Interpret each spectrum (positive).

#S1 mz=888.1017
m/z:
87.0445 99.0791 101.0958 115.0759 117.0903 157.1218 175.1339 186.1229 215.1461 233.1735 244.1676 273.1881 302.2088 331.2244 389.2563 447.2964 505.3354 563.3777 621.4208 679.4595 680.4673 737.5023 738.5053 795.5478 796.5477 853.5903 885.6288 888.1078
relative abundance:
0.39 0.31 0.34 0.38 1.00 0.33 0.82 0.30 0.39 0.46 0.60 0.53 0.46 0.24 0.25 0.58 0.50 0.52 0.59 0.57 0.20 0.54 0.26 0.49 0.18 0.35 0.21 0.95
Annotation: Small ions: 157.1218 C9H17O2+, 101.0958 C6H13O+, 87.0445 C4H7O2+. No formula scored well. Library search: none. Observed at 9.3 min.

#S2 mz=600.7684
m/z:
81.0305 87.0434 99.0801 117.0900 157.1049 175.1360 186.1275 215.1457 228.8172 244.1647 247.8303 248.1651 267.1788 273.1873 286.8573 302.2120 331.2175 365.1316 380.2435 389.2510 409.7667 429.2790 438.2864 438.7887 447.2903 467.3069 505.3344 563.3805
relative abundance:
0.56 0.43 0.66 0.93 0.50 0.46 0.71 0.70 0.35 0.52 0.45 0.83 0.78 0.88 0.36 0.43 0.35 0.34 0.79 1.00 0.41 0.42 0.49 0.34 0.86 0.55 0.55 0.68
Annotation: Small ions: 99.0801 C6H11O+, 87.0434 C4H7O2+. No formula scored well. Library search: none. Observed at 9.4 min.

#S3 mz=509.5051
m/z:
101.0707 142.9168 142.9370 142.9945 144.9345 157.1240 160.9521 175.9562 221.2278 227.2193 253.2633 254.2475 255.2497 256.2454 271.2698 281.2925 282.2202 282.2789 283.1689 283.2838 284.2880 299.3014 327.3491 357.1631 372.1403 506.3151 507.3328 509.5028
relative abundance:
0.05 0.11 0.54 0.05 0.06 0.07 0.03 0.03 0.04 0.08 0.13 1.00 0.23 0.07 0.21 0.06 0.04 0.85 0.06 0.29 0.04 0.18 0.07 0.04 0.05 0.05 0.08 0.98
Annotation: Tentatively N-[2-(tetradecanoylamino)ethyl]hexadecanamide, CCCCCCCCCCCCCCCC(=O)NCCNC(=O)CCCCCCCCCCCCC or a related isomer (C32H64N2O2, [M+H]+). This scan alone may not settle the call. Observed at 9.7 min.
Structure candidates for C32H64N2O2 [M+H]+, most likely first: N-[2-(tetradecanoylamino)ethyl]hexadecanamide, CCCCCCCCCCCCCCCC(=O)NCCNC(=O)CCCCCCCCCCCCC 0.58; something else 0.42
Annotated peaks: m/z 509.5028 C32H65N2O2+ (precursor); m/z 282.2789 C18H36NO+; m/z 254.2475 C16H32NO+; m/z 253.2633 C16H33N2+; m/z 101.0707 C4H9N2O+

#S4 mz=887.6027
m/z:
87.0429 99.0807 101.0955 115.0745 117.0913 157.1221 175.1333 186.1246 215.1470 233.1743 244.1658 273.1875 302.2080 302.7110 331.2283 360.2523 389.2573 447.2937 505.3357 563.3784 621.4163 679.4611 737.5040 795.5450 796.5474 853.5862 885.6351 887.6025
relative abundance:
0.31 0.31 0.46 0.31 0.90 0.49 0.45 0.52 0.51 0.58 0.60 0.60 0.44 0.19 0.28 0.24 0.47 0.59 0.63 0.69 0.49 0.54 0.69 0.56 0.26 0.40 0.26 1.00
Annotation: Small ions: 157.1221 C9H17O2+, 117.0913 C6H13O2+, 99.0807 C6H11O+. No formula scored well. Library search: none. Observed at 9.4 min.

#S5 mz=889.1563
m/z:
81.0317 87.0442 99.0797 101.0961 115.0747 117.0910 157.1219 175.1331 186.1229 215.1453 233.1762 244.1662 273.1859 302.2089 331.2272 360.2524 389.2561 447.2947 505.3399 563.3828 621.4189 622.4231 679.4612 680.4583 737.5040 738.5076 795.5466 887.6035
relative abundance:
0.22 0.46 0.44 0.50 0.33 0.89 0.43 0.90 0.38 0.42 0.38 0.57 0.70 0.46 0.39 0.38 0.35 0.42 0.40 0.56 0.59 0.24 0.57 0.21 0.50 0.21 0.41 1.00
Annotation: Small ions: 157.1219 C9H17O2+, 117.0910 C6H13O2+, 101.0961 C6H13O+, 87.0442 C4H7O2+. No formula scored well. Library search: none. Observed at 9.3 min.

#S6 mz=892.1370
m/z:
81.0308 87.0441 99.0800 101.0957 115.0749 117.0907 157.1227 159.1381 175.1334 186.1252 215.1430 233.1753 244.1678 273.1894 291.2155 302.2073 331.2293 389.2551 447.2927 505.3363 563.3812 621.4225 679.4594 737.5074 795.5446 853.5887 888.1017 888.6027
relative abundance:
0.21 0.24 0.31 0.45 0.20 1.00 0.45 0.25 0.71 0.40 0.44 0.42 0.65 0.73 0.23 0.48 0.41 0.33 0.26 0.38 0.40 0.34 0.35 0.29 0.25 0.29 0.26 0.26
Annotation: Small ions: 159.1381 C9H19O2+, 117.0907 C6H13O2+, 115.0749 C6H11O2+, 101.0957 C6H13O+, 99.0800 C6H11O+, 87.0441 C4H7O2+. No formula scored well. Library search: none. Observed at 9.3 min.

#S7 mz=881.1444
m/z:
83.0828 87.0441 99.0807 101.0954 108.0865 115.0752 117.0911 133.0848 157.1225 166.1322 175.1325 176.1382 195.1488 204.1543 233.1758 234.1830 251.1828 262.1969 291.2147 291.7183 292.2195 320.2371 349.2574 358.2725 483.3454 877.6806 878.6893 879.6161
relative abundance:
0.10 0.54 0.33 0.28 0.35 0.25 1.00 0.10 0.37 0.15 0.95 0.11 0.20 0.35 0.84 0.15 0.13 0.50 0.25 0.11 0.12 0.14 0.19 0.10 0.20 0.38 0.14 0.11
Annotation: Small ions: 157.1225 C9H17O2+, 117.0911 C6H13O2+, 115.0752 C6H11O2+, 99.0807 C6H11O+, 87.0441 C4H7O2+. No formula scored well. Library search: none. Observed at 9.3 min.

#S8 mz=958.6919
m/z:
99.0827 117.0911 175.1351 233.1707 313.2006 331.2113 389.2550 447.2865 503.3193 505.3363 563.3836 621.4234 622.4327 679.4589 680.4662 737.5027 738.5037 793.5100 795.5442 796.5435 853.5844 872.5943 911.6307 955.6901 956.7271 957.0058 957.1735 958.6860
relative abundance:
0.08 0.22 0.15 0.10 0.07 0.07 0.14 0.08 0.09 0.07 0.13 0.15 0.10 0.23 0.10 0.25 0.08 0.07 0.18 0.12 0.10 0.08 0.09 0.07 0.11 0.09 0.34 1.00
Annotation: Small ions: 117.0911 C6H13O2+. No formula scored well. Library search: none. Observed at 9.7 min.

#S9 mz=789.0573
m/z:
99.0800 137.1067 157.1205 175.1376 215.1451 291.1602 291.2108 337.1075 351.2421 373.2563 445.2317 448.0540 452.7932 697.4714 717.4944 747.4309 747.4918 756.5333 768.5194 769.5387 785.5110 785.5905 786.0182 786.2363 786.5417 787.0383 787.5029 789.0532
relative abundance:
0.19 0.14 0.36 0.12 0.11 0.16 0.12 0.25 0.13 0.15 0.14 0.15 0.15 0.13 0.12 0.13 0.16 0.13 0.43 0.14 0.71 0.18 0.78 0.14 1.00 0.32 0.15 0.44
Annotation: Small ions: 137.1067 C8H13N2+, 99.0800 C6H11O+. No formula scored well. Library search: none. Observed at 9.4 min.

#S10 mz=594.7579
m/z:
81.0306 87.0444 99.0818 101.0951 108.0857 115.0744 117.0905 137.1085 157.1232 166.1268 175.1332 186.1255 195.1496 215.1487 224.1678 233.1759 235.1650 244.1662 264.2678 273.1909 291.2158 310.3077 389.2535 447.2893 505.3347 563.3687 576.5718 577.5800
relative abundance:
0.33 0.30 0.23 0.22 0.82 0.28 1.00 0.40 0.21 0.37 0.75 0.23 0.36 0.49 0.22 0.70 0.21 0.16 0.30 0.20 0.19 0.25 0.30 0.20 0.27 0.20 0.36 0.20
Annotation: Small ions: 117.0905 C6H13O2+, 87.0444 C4H7O2+. No formula scored well. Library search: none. Observed at 9.4 min.

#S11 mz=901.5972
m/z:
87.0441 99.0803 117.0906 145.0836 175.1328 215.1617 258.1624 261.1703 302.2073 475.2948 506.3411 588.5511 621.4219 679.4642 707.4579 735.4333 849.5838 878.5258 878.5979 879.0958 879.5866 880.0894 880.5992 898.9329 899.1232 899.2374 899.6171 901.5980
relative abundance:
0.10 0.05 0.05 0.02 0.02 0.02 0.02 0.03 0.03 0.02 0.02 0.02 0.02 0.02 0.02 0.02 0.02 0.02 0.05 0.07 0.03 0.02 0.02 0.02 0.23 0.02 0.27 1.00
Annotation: Small ions: 117.0906 C6H13O2+, 99.0803 C6H11O+, 87.0441 C4H7O2+. No formula scored well. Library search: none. Observed at 9.5 min.

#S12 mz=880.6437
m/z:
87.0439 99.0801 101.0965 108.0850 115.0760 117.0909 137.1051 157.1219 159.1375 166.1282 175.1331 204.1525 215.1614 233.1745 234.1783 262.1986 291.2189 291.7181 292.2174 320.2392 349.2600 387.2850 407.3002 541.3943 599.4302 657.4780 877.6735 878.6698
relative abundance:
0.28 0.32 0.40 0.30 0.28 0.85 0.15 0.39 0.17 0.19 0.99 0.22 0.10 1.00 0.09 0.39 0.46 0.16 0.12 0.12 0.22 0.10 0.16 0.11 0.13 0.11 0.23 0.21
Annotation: Small ions: 159.1375 C9H19O2+, 157.1219 C9H17O2+, 117.0909 C6H13O2+, 101.0965 C6H13O+, 99.0801 C6H11O+, 87.0439 C4H7O2+. No formula scored well. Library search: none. Observed at 9.3 min.

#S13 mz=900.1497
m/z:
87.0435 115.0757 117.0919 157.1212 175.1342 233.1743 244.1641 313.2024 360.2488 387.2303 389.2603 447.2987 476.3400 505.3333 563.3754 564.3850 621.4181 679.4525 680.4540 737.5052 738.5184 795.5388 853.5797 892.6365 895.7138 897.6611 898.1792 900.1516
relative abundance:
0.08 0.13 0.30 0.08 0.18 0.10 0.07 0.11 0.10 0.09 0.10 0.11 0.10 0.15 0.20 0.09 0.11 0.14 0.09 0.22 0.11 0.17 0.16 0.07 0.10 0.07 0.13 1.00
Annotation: Small ions: 115.0757 C6H11O2+, 87.0435 C4H7O2+. No formula scored well. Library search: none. Observed at 9.3 min.

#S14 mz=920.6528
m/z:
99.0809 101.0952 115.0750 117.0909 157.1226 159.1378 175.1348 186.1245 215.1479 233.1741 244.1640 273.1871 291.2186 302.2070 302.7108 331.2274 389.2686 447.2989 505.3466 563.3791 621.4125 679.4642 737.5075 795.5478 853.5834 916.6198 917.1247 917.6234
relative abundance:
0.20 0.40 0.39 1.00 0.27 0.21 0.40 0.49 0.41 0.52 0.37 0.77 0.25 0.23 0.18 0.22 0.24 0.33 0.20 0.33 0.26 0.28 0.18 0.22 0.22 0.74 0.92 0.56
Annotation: Small ions: 159.1378 C9H19O2+, 157.1226 C9H17O2+, 117.0909 C6H13O2+, 115.0750 C6H11O2+, 99.0809 C6H11O+. No formula scored well. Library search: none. Observed at 9.5 min.

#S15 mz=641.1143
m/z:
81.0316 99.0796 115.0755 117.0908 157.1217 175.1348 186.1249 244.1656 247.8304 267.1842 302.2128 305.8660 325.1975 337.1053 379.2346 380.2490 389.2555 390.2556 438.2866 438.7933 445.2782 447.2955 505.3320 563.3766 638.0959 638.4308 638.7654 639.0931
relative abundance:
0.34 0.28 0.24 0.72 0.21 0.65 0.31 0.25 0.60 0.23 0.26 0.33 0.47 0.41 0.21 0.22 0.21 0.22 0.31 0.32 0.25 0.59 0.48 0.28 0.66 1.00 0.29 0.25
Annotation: Best ion formula, uncertain: C30H25O16+. This scan alone may not settle the call. Much of the strong signal is not assigned to this ion. Observed at 9.7 min.

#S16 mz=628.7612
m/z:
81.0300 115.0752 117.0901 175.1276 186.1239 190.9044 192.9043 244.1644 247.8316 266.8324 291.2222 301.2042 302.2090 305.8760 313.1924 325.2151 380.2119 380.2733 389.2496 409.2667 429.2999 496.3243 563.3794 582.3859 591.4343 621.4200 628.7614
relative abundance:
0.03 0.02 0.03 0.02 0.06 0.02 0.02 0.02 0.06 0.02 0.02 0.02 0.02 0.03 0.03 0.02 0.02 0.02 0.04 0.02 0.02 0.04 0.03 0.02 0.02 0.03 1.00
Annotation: Reads as inorganic or metal-containing ion. This scan alone may not settle the call. Observed at 9.5 min.

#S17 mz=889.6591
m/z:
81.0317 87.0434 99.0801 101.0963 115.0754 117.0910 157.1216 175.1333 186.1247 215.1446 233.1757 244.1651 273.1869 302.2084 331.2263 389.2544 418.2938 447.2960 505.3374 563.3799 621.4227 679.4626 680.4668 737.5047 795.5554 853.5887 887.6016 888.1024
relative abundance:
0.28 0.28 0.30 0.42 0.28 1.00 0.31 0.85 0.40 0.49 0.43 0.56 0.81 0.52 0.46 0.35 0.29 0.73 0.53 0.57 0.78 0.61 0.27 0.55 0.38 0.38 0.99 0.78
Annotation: Small ions: 117.0910 C6H13O2+, 115.0754 C6H11O2+, 101.0963 C6H13O+, 99.0801 C6H11O+, 87.0434 C4H7O2+. No formula scored well. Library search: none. Observed at 9.3 min.

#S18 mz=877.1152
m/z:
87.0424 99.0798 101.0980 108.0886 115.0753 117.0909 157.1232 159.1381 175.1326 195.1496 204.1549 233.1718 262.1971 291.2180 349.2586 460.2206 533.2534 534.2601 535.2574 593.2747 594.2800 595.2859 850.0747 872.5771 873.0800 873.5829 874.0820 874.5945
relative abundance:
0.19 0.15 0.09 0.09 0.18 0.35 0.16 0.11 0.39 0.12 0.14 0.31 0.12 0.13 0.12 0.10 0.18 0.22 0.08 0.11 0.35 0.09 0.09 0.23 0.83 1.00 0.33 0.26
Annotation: Small ions: 159.1381 C9H19O2+, 117.0909 C6H13O2+, 115.0753 C6H11O2+. No formula scored well. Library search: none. Observed at 9.4 min.

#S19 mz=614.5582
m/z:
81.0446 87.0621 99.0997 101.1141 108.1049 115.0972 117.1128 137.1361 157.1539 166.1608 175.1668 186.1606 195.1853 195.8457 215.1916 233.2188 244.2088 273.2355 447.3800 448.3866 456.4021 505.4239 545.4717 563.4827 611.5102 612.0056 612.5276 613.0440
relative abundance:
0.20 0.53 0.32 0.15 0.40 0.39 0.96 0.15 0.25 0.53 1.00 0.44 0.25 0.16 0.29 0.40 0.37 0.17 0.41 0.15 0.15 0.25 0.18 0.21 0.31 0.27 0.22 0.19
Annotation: Small ions: 117.1128 C4H13N4+, 115.0972 C4H11N4+, 81.0446 C4H5N2+. No formula scored well. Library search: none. Observed at 9.5 min.

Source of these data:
Organism or sample type: Homo sapiens
Instrument: maXis
Preparation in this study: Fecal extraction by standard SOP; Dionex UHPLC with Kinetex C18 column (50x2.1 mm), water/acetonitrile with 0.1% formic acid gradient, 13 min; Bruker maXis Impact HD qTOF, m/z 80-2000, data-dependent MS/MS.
Sample metadata: material: feces
Dataset: Danone fermentation study
Tags: fecal, fermentation, fermented foods
MassIVE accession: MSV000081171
